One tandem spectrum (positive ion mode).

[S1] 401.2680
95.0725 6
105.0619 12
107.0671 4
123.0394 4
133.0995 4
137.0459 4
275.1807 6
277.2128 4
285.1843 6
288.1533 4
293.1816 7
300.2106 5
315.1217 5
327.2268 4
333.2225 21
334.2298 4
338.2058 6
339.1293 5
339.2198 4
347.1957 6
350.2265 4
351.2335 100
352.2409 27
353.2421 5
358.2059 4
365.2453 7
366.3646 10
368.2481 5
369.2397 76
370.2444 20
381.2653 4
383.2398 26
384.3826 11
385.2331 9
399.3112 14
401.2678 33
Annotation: Tentative composition C25H37O4+. tR 19.2 min.

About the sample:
Listed for the study as a whole: Salinispora, Pseudomonas stutzeri, Pseudomonas plecoglossicida, Bacillus velezensis
Mass spectrometer: micrOTOF-Q II
Study design: Marine bacterial isolates were grown in A1 liquid medium and extracted with ethyl acetate for molecular networking. The runs cover different isolates plus a medium control.
Preparation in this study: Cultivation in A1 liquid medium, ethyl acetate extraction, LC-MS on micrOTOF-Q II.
Run details: medium: A1 liquid medium; extract: ethyl acetate; material: culture extract
Project: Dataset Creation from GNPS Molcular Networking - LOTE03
Tags: Marine, Bacteria
